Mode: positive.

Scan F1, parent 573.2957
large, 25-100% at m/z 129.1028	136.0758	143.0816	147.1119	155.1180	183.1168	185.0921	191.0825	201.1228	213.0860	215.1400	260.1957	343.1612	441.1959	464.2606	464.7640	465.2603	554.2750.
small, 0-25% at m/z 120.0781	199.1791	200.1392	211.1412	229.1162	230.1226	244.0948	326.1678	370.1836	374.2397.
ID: By mass alone: 155.1180 C8H15N2O+, 136.0758 C8H10NO+. No formula scored well. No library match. Retention time: 4.4 min.

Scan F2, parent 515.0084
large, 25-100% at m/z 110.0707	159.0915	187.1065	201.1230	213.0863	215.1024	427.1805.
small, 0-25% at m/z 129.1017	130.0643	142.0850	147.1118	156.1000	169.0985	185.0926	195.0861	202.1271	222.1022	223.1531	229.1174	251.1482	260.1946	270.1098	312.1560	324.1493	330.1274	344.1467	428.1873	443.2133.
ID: By mass alone: 130.0643 C9H8N+. No formula scored well. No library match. Retention time: 4.5 min.

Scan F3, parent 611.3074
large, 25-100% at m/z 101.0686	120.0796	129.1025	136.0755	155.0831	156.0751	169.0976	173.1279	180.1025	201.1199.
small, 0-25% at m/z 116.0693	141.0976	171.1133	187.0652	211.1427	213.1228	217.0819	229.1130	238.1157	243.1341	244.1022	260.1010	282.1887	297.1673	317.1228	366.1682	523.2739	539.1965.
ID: By mass alone: 116.0693 C5H10NO2+. No formula scored well. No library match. Retention time: 4.5 min.

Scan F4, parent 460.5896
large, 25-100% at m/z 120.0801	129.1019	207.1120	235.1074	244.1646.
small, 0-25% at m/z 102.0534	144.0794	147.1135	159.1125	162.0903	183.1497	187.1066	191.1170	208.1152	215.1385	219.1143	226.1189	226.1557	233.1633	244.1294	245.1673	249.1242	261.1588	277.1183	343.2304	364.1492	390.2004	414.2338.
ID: By mass alone: 120.0801 C8H10N+, 102.0534 C4H8NO2+. No formula scored well. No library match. Retention time: 4.6 min.

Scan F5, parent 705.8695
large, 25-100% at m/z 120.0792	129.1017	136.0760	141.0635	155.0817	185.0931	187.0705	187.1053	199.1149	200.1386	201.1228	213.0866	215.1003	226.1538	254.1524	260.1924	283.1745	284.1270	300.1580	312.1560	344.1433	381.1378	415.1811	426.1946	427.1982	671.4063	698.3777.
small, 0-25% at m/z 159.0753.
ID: By mass alone: 136.0760 C8H10NO+. No formula scored well. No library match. Retention time: 4.6 min.

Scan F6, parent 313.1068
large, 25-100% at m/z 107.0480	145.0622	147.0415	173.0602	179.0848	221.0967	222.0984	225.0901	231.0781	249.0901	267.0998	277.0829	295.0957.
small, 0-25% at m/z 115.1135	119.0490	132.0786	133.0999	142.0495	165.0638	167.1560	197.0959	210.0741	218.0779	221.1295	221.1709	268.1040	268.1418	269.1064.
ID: Likely formula C18H16O5 ([M+H]+, ion C18H17O5+). Retention time: 4.6 min.

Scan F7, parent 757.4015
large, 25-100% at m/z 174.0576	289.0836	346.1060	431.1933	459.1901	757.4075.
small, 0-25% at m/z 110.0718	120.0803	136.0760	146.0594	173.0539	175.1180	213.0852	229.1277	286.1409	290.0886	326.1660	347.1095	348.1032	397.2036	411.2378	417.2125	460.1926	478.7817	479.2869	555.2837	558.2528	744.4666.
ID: By mass alone: 173.0539 C6H9N2O4+, 136.0760 C8H10NO+, 120.0803 C8H10N+. No formula scored well. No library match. Retention time: 4.8 min.

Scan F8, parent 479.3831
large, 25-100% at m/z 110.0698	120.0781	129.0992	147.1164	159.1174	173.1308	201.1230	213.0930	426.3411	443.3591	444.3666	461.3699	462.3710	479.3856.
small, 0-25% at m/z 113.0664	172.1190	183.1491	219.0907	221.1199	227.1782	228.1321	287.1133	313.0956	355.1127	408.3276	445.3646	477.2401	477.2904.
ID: [M+H]+ of C28H50N2O4; a weak lead is Putrescine-CA, CC(CCC(=O)NCCCCN)C1CCC2C3C(O)CC4CC(O)CCC4(C)C3CC(O)C12C or something close to it. Retention time: 4.8 min.

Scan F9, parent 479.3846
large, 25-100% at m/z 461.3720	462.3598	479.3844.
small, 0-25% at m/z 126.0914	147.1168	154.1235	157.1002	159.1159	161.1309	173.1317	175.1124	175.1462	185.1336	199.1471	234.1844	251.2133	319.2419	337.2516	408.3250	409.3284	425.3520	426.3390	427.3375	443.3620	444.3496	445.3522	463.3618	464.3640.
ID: Likely formula C28H50N2O4 ([M+H]+, ion C28H51N2O4+). Retention time: 4.9 min.

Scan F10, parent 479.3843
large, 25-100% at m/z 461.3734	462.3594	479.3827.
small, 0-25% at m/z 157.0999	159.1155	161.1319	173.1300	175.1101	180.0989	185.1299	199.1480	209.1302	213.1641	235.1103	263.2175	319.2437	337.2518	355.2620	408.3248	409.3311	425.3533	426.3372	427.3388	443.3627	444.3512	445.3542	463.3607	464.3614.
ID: Likely formula C28H50N2O4 ([M+H]+, ion C28H51N2O4+). Likely class: Steroids and steroid derivatives. Confidence 0.97. Retention time: 4.9 min.
Peak assignments: 479.3827 = C28H51N2O4+ precursor; 461.3734 = C28H49N2O3+ loss of H2O; 443.3627 = C28H47N2O2+ loss of 2 H2O; 426.3372 = C28H44NO2+ loss of 2 H2O + NH3; 425.3533 = C28H45N2O+ loss of 3 H2O; 408.3248 = C28H42NO+ loss of H9NO3; 235.1103 = C17H15O+; 213.1641 = C16H21+; 161.1319 = C12H17+; 159.1155 = C12H15+; 157.0999 = C12H13+
Candidates for C28H50N2O4 [M+H]+, with the chance of each: CC(CCC(=O)NCCCCN)C1CCC2C3C(O)C(O)C4CC(O)CCC4(C)C3CCC12C (in silico) 18%; none of these 82%

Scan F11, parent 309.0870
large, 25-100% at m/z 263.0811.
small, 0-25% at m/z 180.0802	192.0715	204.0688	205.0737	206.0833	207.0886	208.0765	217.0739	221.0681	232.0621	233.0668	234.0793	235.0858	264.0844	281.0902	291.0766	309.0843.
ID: Likely Flazin, O=C(O)c1cc2c([nH]c3ccccc32)c(-c2ccc(CO)o2)n1 (C17H12N2O4, [M+H]+). Likely class: Harmala alkaloids. Confidence 0.81. Retention time: 4.9 min.
Peak assignments: 309.0843 = C17H13N2O4+ precursor; 281.0902 = C16H13N2O3+ loss of CO; 263.0811 = C16H11N2O2+ loss of CH2O2; 235.0858 = C15H11N2O+ loss of C2H2O3; 217.0739 = C15H9N2+ loss of C2H4O4; 206.0833 = C14H10N2+•; 205.0737 = C14H9N2+ loss of C3H4O4
Candidates for C17H12N2O4 [M+H]+, with the chance of each: Flazin, O=C(O)c1cc2c([nH]c3ccccc32)c(-c2ccc(CO)o2)n1 81%; none of these 19%

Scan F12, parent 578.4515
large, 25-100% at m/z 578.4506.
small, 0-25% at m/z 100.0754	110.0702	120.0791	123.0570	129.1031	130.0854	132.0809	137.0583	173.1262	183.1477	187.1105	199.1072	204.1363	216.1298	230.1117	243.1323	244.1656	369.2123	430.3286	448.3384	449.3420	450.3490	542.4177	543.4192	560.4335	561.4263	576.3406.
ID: [M+H]+ of C33H59N3O5; best candidate, uncertain: CC(=O)NCCCCNCCCNC(=O)CCC(C)C1CCC2C3C(O)C(O)C4CC(O)CCC4(C)C3CCC12C. Likely class: Steroids and steroid derivatives. This scan alone may not settle the call. Confidence 0.54. Retention time: 5.0 min.
Peak assignments: 578.4506 = C33H60N3O5+ precursor; 561.4263 = C33H57N2O5+ loss of NH3; 450.3490 = C31H46O2+•; 448.3384 = C27H46NO4+ loss of C6H14N2O; 243.1323 = C11H19N2O4+; 230.1117 = C9H16N3O4+; 204.1363 = C13H18NO+; 199.1072 = C9H15N2O3+; 187.1105 = C13H15O+; 183.1477 = C10H19N2O+; 137.0583 = C8H9O2+; 132.0809 = C9H10N+; 130.0854 = C6H12NO2+; 120.0791 = C8H10N+; 110.0702 = C5H8N3+; 100.0754 = C5H10NO+
Candidates for C33H59N3O5 [M+H]+, with the chance of each: CC(=O)NCCCCNCCCNC(=O)CCC(C)C1CCC2C3C(O)C(O)C4CC(O)CCC4(C)C3CCC12C 54%; N-acetyl-spermidine-CA, CC(=O)NCCCCNCCCNC(=O)CCC(C)C1CCC2C3C(O)CC4CC(O)CCC4(C)C3CC(O)C12C 4%; CC(=O)NCCCNCCCCNC(=O)CCC(C)C1CCC2C3C(O)CC4CC(O)CCC4(C)C3CC(O)C12C (in silico) 3%; none of these 39%

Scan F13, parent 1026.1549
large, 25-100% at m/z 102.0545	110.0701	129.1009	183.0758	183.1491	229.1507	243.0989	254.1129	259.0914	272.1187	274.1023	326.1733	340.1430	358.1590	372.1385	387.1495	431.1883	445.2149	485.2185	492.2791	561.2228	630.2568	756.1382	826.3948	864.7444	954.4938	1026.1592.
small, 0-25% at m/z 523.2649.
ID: By mass alone: 102.0545 C4H8NO2+. No formula scored well. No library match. Retention time: 5.0 min.

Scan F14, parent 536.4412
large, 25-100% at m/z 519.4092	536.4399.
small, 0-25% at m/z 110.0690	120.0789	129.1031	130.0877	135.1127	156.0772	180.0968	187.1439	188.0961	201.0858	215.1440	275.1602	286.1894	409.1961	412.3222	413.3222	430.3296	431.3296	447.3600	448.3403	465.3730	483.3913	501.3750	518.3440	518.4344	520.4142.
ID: Tentative composition C31H58N3O4+. Retention time: 5.0 min.

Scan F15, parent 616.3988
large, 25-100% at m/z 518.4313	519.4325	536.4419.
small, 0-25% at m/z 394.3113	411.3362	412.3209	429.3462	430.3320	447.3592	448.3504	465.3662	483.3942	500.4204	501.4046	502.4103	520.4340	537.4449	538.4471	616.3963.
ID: Likely formula C31H57N3O7S ([M+H]+, ion C31H58N3O7S+). Likely class: Steroids and steroid derivatives. Confidence 0.87. Retention time: 5.1 min.
Peak assignments: 616.3963 = C31H58N3O7S+ precursor; 536.4419 = C31H58N3O4+ loss of SO3; 518.4313 = C31H56N3O3+ loss of H2O4S; 501.4046 = C28H57N2O3S+ loss of C3HNO4
Candidates for C31H57N3O7S [M+H]+, with the chance of each: CC(CCC(=O)NCCCCNCCCN)C1CCC2C3C(O)CC4CC(OS(=O)(=O)O)CCC4(C)C3CC(O)C12C (in silico) 7%; CC(CCC(=O)NCCCNCCCCN)C1CCC2C3C(O)CC4CC(OS(=O)(=O)O)CCC4(C)C3CC(O)C12C (in silico) 7%; none of these 86%

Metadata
Organism or sample type: Mus musculus
MS platform: maXis
Preparation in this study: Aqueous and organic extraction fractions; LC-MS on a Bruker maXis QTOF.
This injection: extract: aqueous
Study: Mouse dataset
